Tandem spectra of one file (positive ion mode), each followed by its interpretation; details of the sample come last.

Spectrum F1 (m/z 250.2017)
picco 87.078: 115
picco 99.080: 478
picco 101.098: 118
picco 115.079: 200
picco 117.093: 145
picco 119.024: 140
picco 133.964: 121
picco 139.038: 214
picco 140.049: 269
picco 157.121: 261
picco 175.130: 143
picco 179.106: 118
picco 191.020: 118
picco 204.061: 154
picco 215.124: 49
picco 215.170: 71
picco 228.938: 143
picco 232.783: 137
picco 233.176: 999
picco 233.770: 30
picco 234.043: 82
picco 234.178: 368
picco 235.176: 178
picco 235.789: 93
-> Best ion formula, uncertain: C12H28NO4+. Some main peaks are unassigned, so the spectrum may be mixed. Eluted at 3.8 min.

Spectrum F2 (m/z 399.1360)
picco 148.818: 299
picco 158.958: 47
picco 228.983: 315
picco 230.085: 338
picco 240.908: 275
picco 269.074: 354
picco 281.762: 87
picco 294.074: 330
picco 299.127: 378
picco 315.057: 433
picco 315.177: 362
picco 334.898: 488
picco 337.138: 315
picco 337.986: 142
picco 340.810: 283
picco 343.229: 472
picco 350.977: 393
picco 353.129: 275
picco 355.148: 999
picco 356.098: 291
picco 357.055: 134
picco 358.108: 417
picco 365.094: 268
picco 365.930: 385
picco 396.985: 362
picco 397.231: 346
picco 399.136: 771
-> Mass differences fit CO2 to 355.148, CH2O2 to 353.129. Formula: undetermined. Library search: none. Eluted at 3.9 min.

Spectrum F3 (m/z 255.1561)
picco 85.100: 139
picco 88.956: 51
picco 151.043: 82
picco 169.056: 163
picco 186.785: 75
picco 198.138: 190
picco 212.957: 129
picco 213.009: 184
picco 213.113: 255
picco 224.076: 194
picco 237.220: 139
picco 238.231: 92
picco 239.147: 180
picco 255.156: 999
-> Best ion formula, uncertain: C12H24NaO4+. This ion alone may not settle the call. Eluted at 3.9 min.

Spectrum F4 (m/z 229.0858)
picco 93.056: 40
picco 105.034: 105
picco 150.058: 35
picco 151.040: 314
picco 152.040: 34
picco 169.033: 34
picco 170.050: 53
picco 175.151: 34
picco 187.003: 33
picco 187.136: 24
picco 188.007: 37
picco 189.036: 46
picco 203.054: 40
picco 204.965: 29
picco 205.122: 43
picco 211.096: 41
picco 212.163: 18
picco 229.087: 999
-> C14H13O3+; most likely C14H12O3 as [M+H]+. No structure assigned. Eluted at 3.9 min.

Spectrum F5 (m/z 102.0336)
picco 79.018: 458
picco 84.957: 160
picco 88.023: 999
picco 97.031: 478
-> Best ion formula, uncertain: C7H4N+. This ion alone may not settle the call. Some main peaks are unassigned, so the spectrum may be mixed. Eluted at 3.7 min.

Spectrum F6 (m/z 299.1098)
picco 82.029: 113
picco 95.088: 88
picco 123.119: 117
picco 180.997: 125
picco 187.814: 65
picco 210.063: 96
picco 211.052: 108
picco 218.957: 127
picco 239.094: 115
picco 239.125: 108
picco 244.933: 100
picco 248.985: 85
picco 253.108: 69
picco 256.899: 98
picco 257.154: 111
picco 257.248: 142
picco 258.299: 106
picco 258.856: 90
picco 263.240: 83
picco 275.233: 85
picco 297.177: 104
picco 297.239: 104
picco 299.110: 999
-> Composition C12H20NaO7+; not identified further. A better scan would help confirm this. Some main peaks are unassigned, so the spectrum may be mixed. Eluted at 3.9 min.

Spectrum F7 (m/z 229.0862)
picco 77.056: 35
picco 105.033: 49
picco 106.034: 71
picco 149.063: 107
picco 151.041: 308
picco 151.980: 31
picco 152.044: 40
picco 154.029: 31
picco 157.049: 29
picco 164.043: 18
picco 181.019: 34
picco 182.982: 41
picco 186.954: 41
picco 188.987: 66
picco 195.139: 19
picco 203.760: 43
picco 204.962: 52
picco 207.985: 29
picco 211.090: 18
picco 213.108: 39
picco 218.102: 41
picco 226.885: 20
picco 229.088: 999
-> C14H13O3+; most likely C14H12O3 as [M+H]+. No structure assigned. Eluted at 3.9 min.

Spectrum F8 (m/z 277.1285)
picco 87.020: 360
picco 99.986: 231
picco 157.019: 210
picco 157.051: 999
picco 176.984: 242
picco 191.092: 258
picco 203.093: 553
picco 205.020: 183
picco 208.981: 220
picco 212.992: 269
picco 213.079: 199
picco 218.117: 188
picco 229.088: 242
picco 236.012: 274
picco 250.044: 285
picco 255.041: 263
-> Tentatively Triethyl citrate, CCOC(=O)CC(O)(CC(=O)OCC)C(=O)OCC (C12H20O7, [M+H]+). Some main peaks are unassigned, so the spectrum may be mixed. Eluted at 4.0 min.

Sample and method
Organism listed for the study: Homo sapiens
Instrument: maXis
Sample: material: personal beauty product; method: UPLC-Q-TOF maXis positive mode
Title: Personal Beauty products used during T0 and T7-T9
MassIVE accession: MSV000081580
